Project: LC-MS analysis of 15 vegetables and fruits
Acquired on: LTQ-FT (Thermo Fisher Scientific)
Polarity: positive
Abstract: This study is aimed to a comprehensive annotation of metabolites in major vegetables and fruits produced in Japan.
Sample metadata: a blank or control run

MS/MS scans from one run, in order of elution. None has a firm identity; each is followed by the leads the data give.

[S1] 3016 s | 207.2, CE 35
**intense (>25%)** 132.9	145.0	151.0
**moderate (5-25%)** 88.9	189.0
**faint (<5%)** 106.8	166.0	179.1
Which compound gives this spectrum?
Best ion formula, uncertain: C10H23O4+. The call may need more than this one scan.

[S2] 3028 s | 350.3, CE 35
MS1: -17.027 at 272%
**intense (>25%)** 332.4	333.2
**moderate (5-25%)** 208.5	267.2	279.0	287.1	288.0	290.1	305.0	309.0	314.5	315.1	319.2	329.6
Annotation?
Best ion formula, uncertain: C19H44NO4+. The call may need more than this one scan.

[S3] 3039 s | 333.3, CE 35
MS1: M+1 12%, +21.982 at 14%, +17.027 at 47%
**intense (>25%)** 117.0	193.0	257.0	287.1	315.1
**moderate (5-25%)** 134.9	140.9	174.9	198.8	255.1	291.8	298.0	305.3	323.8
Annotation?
Best ion formula, uncertain: C19H41O4+. The call may need more than this one scan.

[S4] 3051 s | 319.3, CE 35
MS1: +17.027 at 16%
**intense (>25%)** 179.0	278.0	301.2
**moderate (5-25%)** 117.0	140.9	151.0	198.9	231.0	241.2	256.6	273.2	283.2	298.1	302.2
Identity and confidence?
Best ion formula, uncertain: C18H39O4+. The call may need more than this one scan.

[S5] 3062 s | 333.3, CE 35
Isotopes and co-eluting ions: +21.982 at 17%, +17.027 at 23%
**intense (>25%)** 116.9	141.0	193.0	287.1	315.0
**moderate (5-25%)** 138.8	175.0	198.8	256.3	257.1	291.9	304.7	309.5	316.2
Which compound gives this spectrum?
Best ion formula, uncertain: C19H41O4+. The call may need more than this one scan.

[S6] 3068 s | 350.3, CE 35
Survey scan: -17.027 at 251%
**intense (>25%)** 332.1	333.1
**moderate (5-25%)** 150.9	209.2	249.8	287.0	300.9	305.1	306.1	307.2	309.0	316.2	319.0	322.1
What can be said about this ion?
Best ion formula, uncertain: C19H44NO4+. The call may need more than this one scan.

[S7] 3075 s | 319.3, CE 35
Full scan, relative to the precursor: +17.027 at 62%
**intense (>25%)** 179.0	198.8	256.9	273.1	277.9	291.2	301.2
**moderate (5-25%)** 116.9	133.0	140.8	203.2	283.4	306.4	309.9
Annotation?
Best ion formula, uncertain: C18H39O4+. The call may need more than this one scan.

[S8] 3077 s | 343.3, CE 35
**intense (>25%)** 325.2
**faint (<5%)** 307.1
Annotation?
Best ion formula, uncertain: C20H39O2S+. The call may need more than this one scan.
